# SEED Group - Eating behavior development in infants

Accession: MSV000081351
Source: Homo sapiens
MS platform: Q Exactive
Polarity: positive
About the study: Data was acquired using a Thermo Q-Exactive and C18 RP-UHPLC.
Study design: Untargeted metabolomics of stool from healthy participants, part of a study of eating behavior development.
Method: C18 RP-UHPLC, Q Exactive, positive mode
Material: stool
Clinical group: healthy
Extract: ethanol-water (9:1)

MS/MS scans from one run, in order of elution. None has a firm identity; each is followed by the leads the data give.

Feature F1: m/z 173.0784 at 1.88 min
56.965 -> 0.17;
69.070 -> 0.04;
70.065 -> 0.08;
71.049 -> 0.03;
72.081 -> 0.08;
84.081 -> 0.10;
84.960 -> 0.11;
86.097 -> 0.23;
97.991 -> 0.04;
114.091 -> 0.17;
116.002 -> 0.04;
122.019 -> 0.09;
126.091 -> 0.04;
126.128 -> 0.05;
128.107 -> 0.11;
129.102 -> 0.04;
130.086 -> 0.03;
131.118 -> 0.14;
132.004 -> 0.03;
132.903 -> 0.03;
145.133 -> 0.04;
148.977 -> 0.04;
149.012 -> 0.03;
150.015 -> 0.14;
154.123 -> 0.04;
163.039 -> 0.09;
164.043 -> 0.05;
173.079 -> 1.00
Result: Fragments with one fitting formula: 70.065 C4H8N+. Often a marker: 70.065 (proline immonium); isomers are possible.

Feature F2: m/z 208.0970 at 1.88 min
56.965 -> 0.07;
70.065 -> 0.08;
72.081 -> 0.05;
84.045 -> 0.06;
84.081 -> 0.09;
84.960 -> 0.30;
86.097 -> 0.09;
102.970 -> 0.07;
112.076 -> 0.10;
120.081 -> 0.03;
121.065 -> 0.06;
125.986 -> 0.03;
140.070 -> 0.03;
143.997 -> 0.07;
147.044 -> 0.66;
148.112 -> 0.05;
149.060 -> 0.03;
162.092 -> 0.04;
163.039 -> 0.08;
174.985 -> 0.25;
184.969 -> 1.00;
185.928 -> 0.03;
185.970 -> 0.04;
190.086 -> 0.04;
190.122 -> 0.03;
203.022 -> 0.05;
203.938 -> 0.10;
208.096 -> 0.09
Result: Best ion formula, uncertain: C11H14NO3+. Some main peaks are unassigned, so the spectrum may be mixed.

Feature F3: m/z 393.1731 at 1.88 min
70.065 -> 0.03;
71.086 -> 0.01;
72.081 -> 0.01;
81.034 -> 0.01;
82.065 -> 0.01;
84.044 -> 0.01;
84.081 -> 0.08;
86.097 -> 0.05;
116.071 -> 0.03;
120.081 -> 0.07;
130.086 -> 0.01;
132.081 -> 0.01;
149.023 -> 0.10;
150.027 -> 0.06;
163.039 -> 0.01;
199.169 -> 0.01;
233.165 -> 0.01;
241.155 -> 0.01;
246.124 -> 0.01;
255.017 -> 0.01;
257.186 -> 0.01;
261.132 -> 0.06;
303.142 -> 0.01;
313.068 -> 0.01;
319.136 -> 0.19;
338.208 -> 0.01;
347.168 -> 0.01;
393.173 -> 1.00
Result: Precursor loses C5H8O4 to 261.132. Fragments with one fitting formula: 132.081 C9H10N+, 130.086 C6H12NO2+, 120.081 C8H10N+, 116.071 C5H10NO2+, 86.097 C5H12N+, 84.081 C5H10N+, 84.044 C4H6NO+, 82.065 C5H8N+, 81.034 C5H5O+, 72.081 C4H10N+, 71.086 C5H11+, 70.065 C4H8N+. Often a marker: 120.081 (phenylalanine immonium), 86.097 (leucine or isoleucine immonium), 84.081 (lysine or pipecolate immonium); isomers are possible.

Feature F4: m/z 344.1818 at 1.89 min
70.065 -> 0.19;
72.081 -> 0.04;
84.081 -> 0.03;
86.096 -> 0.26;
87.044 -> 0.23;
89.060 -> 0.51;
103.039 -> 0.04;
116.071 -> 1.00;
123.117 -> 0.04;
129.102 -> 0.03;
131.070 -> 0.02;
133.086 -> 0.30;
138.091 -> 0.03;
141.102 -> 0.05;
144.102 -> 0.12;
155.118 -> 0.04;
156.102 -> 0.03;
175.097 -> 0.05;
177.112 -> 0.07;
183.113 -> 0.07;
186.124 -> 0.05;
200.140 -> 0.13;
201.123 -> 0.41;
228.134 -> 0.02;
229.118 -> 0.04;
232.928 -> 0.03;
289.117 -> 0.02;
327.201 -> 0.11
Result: C15H26N3O6+; most likely C15H25N3O6 as [M+H]+. No structure assigned.
Ranked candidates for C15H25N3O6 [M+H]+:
  Asp-Leu-Pro, CC(C)CC(NC(=O)C(N)CC(=O)O)C(=O)N1CCCC1C(=O)O (6%)
  Asp-Ile-Pro, CCC(C)C(NC(=O)C(N)CC(=O)O)C(=O)N1CCCC1C(=O)O (5%)
  not listed (89%)
Annotated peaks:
  229.118: C10H17N2O4+ (C5H9NO2 lost)
  201.123: C9H17N2O3+ (C6H9NO3 lost)
  200.140: C9H18N3O2+ (C6H8O4 lost)
  186.124: C8H16N3O2+ (C7H10O4 lost)
  183.113: C9H15N2O2+ (C6H11NO4 lost)
  177.112: C8H17O4+ (C7H9N3O2 lost)
  175.097: C8H15O4+ (C7H11N3O2 lost)
  144.102: C7H14NO2+
  141.102: C7H13N2O+
  116.071: C5H10NO2+
  103.039: C4H7O3+
  89.060: C4H9O2+
  87.044: C4H7O2+
  86.096: C5H12N+
  72.081: C4H10N+
  70.065: C4H8N+

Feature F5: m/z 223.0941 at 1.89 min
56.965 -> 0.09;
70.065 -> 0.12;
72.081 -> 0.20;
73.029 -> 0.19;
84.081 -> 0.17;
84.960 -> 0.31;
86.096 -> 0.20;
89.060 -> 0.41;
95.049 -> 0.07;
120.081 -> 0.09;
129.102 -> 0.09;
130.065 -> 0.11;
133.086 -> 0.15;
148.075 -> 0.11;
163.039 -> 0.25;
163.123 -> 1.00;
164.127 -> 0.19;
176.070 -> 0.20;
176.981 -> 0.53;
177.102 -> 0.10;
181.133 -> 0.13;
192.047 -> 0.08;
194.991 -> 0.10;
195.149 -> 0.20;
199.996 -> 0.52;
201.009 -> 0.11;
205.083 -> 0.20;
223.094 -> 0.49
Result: Precursor loses H2O to 205.083. Fragments with one fitting formula: 130.065 C9H8N+, 129.102 C6H13N2O+, 120.081 C8H10N+, 95.049 C6H7O+, 89.060 C4H9O2+, 86.096 C5H12N+, 84.081 C5H10N+, 73.029 C3H5O2+, 72.081 C4H10N+, 70.065 C4H8N+. Often a marker: 89.060 (polyethylene glycol unit), 86.096 (leucine or isoleucine immonium), 84.081 (lysine or pipecolate immonium); isomers are possible.

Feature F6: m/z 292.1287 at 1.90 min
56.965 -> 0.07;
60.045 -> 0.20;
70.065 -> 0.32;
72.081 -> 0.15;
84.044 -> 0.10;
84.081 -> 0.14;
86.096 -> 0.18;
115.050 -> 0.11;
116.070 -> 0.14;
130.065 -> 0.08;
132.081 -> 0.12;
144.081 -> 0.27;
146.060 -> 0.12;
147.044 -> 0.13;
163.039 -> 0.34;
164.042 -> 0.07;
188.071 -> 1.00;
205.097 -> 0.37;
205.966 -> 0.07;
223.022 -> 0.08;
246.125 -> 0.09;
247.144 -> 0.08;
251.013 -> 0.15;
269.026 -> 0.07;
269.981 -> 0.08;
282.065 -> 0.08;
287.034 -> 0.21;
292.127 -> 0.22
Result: [M+H]+ of C14H17N3O4; a weak lead is NC(CO)C(=O)NC(Cc1c[nH]c2ccccc12)C(=O)O or something close to it.
Ranked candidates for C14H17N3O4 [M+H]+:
  NC(CO)C(=O)NC(Cc1c[nH]c2ccccc12)C(=O)O (68%)
  not listed (32%)
Annotated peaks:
  292.127: C14H18N3O4+ precursor
  246.125: C13H16N3O2+ (CH2O2 lost)
  205.097: C11H13N2O2+ (C3H5NO2 lost)
  188.071: C11H10NO2+ (C3H8N2O2 lost)
  163.039: C9H7O3+ (C5H11N3O lost)
  147.044: C9H7O2+ (C5H11N3O2 lost)
  146.060: C9H8NO+ (C5H10N2O3 lost)
  144.081: C10H10N+ (C4H8N2O4 lost)
  132.081: C9H10N+ (C5H8N2O4 lost)
  130.065: C9H8N+ (C5H10N2O4 lost)
  116.070: C5H10NO2+ (C9H8N2O2 lost)
  115.050: C4H7N2O2+ (C10H11NO2 lost)
  86.096: C5H12N+
  84.081: C5H10N+
  84.044: C4H6NO+
  72.081: C4H10N+
  70.065: C4H8N+
  60.045: C2H6NO+

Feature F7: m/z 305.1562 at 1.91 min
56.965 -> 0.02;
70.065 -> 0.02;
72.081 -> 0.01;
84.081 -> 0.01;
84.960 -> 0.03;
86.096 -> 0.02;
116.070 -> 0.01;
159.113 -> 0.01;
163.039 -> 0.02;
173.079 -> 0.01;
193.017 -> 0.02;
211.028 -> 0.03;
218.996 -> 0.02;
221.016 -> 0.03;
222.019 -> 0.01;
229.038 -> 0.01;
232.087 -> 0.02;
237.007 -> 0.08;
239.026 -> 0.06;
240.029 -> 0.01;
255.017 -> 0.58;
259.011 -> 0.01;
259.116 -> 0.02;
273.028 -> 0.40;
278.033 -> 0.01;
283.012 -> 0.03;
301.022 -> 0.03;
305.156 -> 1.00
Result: Best ion formula, uncertain: C12H26NaO7+. Another ion of the same compound would help confirm this.

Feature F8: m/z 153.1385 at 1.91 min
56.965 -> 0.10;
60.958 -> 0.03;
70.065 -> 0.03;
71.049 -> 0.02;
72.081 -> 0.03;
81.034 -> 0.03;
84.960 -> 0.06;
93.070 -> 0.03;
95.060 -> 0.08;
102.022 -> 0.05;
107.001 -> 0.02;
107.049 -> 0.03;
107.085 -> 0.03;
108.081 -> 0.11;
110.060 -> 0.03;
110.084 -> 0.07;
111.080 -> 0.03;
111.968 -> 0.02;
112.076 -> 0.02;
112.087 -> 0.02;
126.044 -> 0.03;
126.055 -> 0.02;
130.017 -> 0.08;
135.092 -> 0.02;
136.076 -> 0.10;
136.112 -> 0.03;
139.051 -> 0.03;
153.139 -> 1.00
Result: Best ion formula, uncertain: C9H17N2+.

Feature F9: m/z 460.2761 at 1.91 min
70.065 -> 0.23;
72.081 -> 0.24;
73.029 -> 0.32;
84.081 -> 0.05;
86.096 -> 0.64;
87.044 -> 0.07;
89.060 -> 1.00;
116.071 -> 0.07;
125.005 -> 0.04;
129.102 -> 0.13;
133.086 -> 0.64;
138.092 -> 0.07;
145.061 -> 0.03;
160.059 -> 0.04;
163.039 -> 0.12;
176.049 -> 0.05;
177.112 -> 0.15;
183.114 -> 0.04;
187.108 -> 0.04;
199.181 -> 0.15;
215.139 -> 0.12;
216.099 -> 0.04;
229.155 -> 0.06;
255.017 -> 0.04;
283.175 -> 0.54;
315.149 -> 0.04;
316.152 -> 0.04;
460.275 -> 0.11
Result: The ion is C19H42NO11+. Likely class: Carboxylic acids and derivatives. A better scan would help confirm this.
Annotated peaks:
  460.275: C19H42NO11+ precursor
  283.175: C12H27O7+ (C7H15NO4 lost)
  177.112: C8H17O4+
  163.039: C9H7O3+
  89.060: C4H9O2+
  87.044: C4H7O2+
  73.029: C3H5O2+

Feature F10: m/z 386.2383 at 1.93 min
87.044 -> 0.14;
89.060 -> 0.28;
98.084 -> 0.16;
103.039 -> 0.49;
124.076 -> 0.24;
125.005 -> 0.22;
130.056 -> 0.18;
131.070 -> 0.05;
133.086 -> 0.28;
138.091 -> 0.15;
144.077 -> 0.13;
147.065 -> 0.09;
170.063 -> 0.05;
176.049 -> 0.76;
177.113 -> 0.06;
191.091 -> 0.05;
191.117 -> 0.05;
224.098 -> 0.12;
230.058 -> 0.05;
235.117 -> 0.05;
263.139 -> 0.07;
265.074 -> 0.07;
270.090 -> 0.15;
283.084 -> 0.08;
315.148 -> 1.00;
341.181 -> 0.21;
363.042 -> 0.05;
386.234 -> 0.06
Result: The ion is C16H36NO9+. A better scan would help confirm this.

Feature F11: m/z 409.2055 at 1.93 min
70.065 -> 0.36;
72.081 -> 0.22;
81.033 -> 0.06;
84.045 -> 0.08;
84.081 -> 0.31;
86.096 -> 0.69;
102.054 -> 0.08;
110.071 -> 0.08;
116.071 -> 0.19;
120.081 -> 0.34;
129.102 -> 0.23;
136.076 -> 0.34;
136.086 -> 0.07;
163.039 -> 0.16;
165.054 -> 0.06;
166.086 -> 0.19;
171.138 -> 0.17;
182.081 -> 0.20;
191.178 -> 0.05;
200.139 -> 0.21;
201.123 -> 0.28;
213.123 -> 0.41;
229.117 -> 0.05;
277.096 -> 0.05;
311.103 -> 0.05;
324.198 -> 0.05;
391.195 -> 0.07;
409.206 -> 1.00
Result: Best ion formula, uncertain: C19H29N4O6+. A better scan would help confirm this.
Ranked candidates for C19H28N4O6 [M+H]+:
  Asn-Ile-Tyr, CCC(C)C(NC(=O)C(N)CC(N)=O)C(=O)NC(Cc1ccc(O)cc1)C(=O)O (11%)
  Asn-Leu-Tyr, CC(C)CC(NC(=O)C(N)CC(N)=O)C(=O)NC(Cc1ccc(O)cc1)C(=O)O (3%)
  not listed (86%)
Annotated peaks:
  409.206: C19H29N4O6+ precursor
  277.096: C17H13N2O2+ (C2H16N2O4 lost)
  229.117: C10H17N2O4+ (C9H12N2O2 lost)
  213.123: C10H17N2O3+ (C9H12N2O3 lost)
  201.123: C9H17N2O3+
  200.139: C9H18N3O2+
  182.081: C9H12NO3+
  171.138: C10H19O2+
  166.086: C9H12NO2+
  163.039: C9H7O3+
  136.076: C8H10NO+
  129.102: C6H13N2O+
  120.081: C8H10N+
  116.071: C5H10NO2+
  110.071: C5H8N3+
  102.054: C4H8NO2+
  86.096: C5H12N+
  84.081: C5H10N+
  84.045: C4H6NO+
  81.033: C5H5O+
  72.081: C4H10N+
  70.065: C4H8N+

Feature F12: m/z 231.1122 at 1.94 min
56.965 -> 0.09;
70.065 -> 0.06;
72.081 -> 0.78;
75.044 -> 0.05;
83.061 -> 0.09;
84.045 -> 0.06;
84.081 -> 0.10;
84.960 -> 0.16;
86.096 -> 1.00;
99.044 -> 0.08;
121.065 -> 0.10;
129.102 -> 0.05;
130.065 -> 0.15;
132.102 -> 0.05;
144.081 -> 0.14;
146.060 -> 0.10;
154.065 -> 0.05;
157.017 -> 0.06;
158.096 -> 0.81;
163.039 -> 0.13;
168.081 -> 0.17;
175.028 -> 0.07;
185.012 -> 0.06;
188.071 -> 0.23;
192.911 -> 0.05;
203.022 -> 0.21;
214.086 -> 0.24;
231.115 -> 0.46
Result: [M+H]+ of C13H14N2O2, probably Tetrahydroharman-3-carboxylic acid, CC1NC(C(=O)O)Cc2c1[nH]c1ccccc21. Likely class: Harmala alkaloids.
Ranked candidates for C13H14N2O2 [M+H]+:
  Tetrahydroharman-3-carboxylic acid, CC1NC(C(=O)O)Cc2c1[nH]c1ccccc21 (87%)
  not listed (13%)
Annotated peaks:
  231.115: C13H15N2O2+ precursor
  214.086: C13H12NO2+ (NH3 lost)
  188.071: C11H10NO2+ (C2H5N lost)
  168.081: C12H10N+ (CH5NO2 lost)
  158.096: C11H12N+ (C2H3NO2 lost)
  154.065: C11H8N+ (C2H7NO2 lost)
  146.060: C9H8NO+ (C4H7NO lost)
  144.081: C10H10N+ (C3H5NO2 lost)
  130.065: C9H8N+ indolylmethyl (quinolinium)
  121.065: C8H9O+ (C5H6N2O lost)
  99.044: C5H7O2+ (C8H8N2 lost)
  84.081: C5H10N+ (C8H5NO2 lost)
  84.045: C4H6NO+ (C9H9NO lost)
  83.061: C4H7N2+ (C9H8O2 lost)
  75.044: C3H7O2+ (C10H8N2 lost)
  72.081: C4H10N+ (C9H5NO2 lost)
  70.065: C4H8N+ (C9H7NO2 lost)

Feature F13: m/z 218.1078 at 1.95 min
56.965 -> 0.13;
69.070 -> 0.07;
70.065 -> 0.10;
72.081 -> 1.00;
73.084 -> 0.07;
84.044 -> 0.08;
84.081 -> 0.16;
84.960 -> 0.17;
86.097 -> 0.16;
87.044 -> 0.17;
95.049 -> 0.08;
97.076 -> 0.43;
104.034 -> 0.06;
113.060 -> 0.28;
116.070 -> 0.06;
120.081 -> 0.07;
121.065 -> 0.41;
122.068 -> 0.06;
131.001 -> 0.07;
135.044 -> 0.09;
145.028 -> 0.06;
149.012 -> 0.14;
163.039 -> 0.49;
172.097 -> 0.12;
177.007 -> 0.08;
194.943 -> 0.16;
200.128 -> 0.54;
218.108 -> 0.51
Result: Fragments with one fitting formula: 97.076 C5H9N2+.

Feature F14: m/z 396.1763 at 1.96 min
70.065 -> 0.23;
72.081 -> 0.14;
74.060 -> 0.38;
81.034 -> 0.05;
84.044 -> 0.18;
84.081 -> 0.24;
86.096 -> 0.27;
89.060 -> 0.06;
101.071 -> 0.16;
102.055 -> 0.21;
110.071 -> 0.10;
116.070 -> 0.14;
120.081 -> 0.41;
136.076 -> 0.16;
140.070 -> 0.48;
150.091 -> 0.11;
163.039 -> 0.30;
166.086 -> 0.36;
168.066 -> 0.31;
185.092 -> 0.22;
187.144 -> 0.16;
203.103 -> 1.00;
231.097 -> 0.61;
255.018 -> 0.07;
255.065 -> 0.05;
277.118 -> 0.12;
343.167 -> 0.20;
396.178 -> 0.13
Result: [M+H]+ of C18H25N3O7; a weak lead is Thr-Glu-Phe, CC(O)C(N)C(=O)NC(CCC(=O)O)C(=O)NC(Cc1ccccc1)C(=O)O or something close to it. Likely class: Carboxylic acids and derivatives.
Ranked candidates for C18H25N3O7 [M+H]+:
  Thr-Glu-Phe, CC(O)C(N)C(=O)NC(CCC(=O)O)C(=O)NC(Cc1ccccc1)C(=O)O (66%)
  Glu-Thr-Phe, CC(O)C(NC(=O)C(N)CCC(=O)O)C(=O)NC(Cc1ccccc1)C(=O)O (7%)
  not listed (27%)
Annotated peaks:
  396.178: C18H26N3O7+ precursor
  277.118: C14H17N2O4+ (C4H9NO3 lost)
  255.065: C15H11O4+ (C3H15N3O3 lost)
  231.097: C9H15N2O5+ (C9H11NO2 lost)
  203.103: C8H15N2O4+ (C10H11NO3 lost)
  187.144: C9H19N2O2+
  185.092: C8H13N2O3+
  168.066: C8H10NO3+
  166.086: C9H12NO2+
  163.039: C9H7O3+
  150.091: C9H12NO+
  140.070: C7H10NO2+
  136.076: C8H10NO+
  120.081: C8H10N+
  116.070: C5H10NO2+
  110.071: C5H8N3+
  102.055: C4H8NO2+
  101.071: C4H9N2O+
  89.060: C4H9O2+
  86.096: C5H12N+
  84.081: C5H10N+
  84.044: C4H6NO+
  81.034: C5H5O+
  74.060: C3H8NO+
  72.081: C4H10N+
  70.065: C4H8N+

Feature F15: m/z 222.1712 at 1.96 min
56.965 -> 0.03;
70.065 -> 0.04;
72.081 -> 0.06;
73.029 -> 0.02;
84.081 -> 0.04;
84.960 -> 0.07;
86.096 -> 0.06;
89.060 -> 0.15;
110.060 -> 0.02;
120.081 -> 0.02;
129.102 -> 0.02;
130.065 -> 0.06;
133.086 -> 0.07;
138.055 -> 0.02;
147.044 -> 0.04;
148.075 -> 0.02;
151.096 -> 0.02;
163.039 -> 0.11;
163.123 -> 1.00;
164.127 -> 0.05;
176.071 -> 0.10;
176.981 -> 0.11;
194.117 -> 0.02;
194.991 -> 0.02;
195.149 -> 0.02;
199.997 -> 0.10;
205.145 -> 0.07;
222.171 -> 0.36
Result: Best ion formula, uncertain: C11H20N5+.
Annotated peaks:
  222.171: C11H20N5+ precursor
  205.145: C11H17N4+ (NH3 lost)
  163.123: C10H15N2+ (CH5N3 lost)
  86.096: C5H12N+ (C6H8N4 lost)
  72.081: C4H10N+ (C7H10N4 lost)
  70.065: C4H8N+ (C7H12N4 lost)

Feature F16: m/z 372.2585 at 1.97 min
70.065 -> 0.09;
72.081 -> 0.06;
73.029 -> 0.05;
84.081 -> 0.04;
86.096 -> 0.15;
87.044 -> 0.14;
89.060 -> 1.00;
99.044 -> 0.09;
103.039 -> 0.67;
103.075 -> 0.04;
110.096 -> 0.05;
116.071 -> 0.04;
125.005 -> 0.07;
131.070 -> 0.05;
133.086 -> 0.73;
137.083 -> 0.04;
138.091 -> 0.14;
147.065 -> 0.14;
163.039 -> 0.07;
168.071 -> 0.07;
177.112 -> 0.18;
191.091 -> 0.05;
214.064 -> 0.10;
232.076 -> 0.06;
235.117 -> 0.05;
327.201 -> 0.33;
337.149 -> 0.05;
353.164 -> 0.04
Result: C16H38NO8+; most likely C16H34O8 as [M+NH4]+. No structure assigned.
Ranked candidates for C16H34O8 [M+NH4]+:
  CCOCCOCCOCCOCCOCCOCCOCCO (13%)
  not listed (87%)
Annotated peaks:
  327.201: C14H31O8+ (C2H7N lost)
  191.091: C8H15O5+ (C8H23NO3 lost)
  177.112: C8H17O4+ (C8H21NO4 lost)
  147.065: C6H11O4+
  131.070: C6H11O3+
  103.075: C5H11O2+
  103.039: C4H7O3+
  99.044: C5H7O2+
  89.060: C4H9O2+
  87.044: C4H7O2+
  73.029: C3H5O2+

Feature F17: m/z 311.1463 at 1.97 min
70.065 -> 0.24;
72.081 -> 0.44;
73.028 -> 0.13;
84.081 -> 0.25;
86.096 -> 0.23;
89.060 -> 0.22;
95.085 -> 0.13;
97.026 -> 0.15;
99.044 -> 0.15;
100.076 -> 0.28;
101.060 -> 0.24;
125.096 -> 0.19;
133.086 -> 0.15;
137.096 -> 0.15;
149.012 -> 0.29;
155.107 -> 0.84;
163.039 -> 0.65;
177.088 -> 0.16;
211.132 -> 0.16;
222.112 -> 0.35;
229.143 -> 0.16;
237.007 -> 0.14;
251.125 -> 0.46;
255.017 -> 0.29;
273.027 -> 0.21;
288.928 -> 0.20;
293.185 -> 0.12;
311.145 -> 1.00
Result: Precursor loses C2H4O2 to 251.125. Fragments with one fitting formula: 155.107 C9H15O2+, 101.060 C5H9O2+, 99.044 C5H7O2+, 95.085 C7H11+, 89.060 C4H9O2+, 86.096 C5H12N+, 84.081 C5H10N+, 73.028 C3H5O2+, 72.081 C4H10N+, 70.065 C4H8N+. Often a marker: 89.060 (polyethylene glycol unit), 86.096 (leucine or isoleucine immonium), 84.081 (lysine or pipecolate immonium); isomers are possible.

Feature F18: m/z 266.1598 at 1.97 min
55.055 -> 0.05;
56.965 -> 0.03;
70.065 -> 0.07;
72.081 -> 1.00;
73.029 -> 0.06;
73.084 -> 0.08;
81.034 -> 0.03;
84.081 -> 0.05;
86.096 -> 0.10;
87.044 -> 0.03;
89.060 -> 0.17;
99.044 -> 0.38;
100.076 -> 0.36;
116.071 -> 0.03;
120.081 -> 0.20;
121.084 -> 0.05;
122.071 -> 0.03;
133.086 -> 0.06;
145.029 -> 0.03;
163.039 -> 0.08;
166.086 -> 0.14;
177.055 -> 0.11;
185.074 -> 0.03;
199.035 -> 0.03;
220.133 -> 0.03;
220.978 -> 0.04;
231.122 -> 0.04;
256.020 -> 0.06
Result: Best ion formula, uncertain: C11H24NO6+. Another ion of the same compound would help confirm this.
Annotated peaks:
  166.086: C9H12NO2+ (C2H12O4 lost)
  120.081: C8H10N+ (C3H14O6 lost)
  100.076: C5H10NO+ (C6H14O5 lost)
  99.044: C5H7O2+ (C6H17NO4 lost)
  89.060: C4H9O2+ (C7H15NO4 lost)
  86.096: C5H12N+ (C6H12O6 lost)
  84.081: C5H10N+ (C6H14O6 lost)
  73.029: C3H5O2+ (C8H19NO4 lost)
  72.081: C4H10N+ (C7H14O6 lost)
  70.065: C4H8N+ (C7H16O6 lost)
  55.055: C4H7+

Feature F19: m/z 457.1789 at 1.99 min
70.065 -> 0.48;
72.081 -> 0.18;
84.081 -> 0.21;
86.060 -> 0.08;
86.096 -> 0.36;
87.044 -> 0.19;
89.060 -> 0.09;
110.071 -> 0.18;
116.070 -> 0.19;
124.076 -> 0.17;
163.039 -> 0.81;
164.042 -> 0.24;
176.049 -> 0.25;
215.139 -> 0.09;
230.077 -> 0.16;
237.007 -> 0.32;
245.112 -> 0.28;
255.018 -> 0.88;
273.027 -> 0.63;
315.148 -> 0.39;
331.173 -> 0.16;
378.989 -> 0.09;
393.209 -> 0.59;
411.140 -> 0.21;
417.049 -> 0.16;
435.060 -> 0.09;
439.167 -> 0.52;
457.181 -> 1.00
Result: Fragments with one fitting formula: 124.076 C7H10NO+, 116.070 C5H10NO2+, 110.071 C5H8N3+, 89.060 C4H9O2+, 87.044 C4H7O2+, 86.096 C5H12N+, 86.060 C4H8NO+, 84.081 C5H10N+, 72.081 C4H10N+, 70.065 C4H8N+. Often a marker: 110.071 (histidine immonium), 86.096 (leucine or isoleucine immonium), 84.081 (lysine or pipecolate immonium); isomers are possible.
